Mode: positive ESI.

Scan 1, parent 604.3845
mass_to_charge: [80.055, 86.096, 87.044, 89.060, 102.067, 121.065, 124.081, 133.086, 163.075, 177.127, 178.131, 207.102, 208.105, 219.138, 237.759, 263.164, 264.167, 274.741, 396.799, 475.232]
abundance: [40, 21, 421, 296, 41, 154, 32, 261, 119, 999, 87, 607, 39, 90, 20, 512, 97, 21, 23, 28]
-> Likely Cc1cc(CCC(=O)OCCOCCOCCOC(=O)CCc2cc(C)c(O)c(C(C)(C)C)c2)cc(C(C)(C)C)c1O or a close isomer (C34H50O8, [M+NH4]+). It comes off at 1.2 min.
Chance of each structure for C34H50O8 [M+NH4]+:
- 0.27 Cc1cc(CCC(=O)OCCOCCOCCOC(=O)CCc2cc(C)c(O)c(C(C)(C)C)c2)cc(C(C)(C)C)c1O
- 0.08 Cc1cc(O)c(C(C)(C)C)cc1CCC(=O)OCCOCCOCCOC(=O)CCc1cc(C(C)(C)C)c(O)cc1C
- 0.04 CCCCc1cc(CCC(=O)OCCOCCOCCOC(=O)CCc2cc(C)c(O)c(CCCC)c2)cc(C)c1O
- 0.04 Cc1cc(CCC(=O)OCCOCCOCCOC(=O)CCc2cc(C)c(O)c(CC(C)C)c2)cc(CC(C)C)c1O
- 0.03 Cc1c(CCC(=O)OCCOCCOCCOC(=O)CCc2ccc(O)c(C(C)(C)C)c2C)ccc(O)c1C(C)(C)C
- 0.54 other
Peaks:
- 263.164 C16H23O3+
- 219.138 C14H19O2+
- 207.102 C12H15O3+
- 177.127 C12H17O+
- 163.075 C10H11O2+
- 121.065 C8H9O+
- 87.044 C4H7O2+

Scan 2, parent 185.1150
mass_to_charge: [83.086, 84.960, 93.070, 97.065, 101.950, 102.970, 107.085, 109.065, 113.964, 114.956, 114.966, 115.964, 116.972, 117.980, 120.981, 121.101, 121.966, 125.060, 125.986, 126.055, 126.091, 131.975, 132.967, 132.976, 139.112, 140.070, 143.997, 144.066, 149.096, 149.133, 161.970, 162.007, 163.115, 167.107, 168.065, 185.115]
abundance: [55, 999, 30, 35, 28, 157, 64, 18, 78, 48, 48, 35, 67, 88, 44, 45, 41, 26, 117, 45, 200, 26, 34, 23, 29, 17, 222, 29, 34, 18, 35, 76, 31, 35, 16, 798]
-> Reads as inorganic or metal-containing ion. This scan alone may not settle the call. It comes off at 1.2 min.

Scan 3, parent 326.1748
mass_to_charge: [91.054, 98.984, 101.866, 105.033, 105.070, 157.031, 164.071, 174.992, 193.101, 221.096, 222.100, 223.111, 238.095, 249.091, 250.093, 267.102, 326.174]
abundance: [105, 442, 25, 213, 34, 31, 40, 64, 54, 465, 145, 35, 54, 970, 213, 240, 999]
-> Ion formula probably C20H24NO3+. It comes off at 1.2 min.
Peaks:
- 326.174 C20H24NO3+ precursor
- 267.102 C17H15O3+ (C3H9N lost)
- 249.091 C17H13O2+ (C3H11NO lost)
- 221.096 C16H13O+
- 193.101 C15H13+
- 164.071 C9H10NO2+
- 105.033 C7H5O+
- 91.054 C7H7+

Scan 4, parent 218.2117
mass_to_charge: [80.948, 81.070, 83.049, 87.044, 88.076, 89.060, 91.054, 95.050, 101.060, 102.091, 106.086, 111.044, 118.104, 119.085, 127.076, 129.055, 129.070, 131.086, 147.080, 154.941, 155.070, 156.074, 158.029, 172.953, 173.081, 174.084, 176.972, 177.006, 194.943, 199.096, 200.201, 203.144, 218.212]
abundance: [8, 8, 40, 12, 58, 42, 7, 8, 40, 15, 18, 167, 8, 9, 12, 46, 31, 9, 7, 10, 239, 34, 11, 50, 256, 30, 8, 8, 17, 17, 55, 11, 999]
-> Composition C12H28NO2+; not identified further. It comes off at 1.3 min.

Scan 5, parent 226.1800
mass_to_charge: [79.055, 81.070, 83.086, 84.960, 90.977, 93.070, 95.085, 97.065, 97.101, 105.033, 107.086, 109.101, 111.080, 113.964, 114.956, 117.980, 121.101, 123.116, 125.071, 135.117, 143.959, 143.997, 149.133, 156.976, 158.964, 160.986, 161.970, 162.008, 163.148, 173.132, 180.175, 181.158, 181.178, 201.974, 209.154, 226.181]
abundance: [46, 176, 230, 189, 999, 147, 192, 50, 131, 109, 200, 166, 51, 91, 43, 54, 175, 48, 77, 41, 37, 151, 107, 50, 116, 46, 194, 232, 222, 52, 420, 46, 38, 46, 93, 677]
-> Ion formula probably C13H24NO2+. It comes off at 1.6 min.
Peaks:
- 226.181 C13H24NO2+ precursor
- 209.154 C13H21O2+ (NH3 lost)
- 181.158 C12H21O+ (CH3NO lost)
- 180.175 C12H22N+ (CH2O2 lost)
- 173.132 C13H17+ (2 H2O + NH3 lost)
- 163.148 C12H19+ (CH5NO2 lost)
- 149.133 C11H17+ (C2H7NO2 lost)
- 135.117 C10H15+ (C3H9NO2 lost)
- 123.116 C9H15+
- 121.101 C9H13+
- 111.080 C7H11O+
- 109.101 C8H13+
- 107.086 C8H11+
- 105.033 C7H5O+
- 97.101 C7H13+
- 97.065 C6H9O+
- 95.085 C7H11+
- 93.070 C7H9+
- 83.086 C6H11+
- 81.070 C6H9+
- 79.055 C6H7+

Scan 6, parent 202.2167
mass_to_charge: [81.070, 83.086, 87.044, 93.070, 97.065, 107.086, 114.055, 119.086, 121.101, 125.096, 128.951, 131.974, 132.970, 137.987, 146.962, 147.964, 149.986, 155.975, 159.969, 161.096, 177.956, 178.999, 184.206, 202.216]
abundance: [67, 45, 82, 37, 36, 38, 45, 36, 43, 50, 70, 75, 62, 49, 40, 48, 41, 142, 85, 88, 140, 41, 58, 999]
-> Ion formula probably C12H28NO+. It comes off at 1.6 min.

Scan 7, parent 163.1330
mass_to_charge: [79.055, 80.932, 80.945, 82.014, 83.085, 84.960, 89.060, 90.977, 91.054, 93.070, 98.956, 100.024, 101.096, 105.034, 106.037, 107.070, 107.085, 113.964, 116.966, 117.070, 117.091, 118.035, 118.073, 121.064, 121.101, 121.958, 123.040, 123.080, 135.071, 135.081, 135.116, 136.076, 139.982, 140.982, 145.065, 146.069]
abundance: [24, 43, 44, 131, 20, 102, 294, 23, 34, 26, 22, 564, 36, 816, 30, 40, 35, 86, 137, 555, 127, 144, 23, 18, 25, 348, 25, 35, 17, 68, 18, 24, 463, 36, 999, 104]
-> Ion formula probably C8H19O3+. Some main peaks are unassigned, so the spectrum may be mixed. It comes off at 1.7 min.

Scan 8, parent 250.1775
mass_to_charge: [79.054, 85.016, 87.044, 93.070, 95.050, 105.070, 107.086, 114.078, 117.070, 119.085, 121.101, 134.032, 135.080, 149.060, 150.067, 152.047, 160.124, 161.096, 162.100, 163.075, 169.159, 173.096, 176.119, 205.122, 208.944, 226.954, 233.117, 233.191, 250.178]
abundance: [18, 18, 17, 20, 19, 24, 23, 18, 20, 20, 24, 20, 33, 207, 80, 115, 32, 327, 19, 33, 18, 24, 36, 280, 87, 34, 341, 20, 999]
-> Composition C13H25NNaO2+; not identified further. This ion alone may not settle the call. Some main peaks are unassigned, so the spectrum may be mixed. It comes off at 1.7 min.

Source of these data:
Mass spectrometer: Q Exactive
Study design: Fecal metabolomics of male Sprague Dawley rats fed a control diet or a prebiotic diet (galactooligosaccharides and polydextrose) over several weeks. Samples were collected at two research sites, alongside environmental and blank controls.
Run type: blank
Dataset: ONR RatStudy
Keywords: Sleep Deprivation
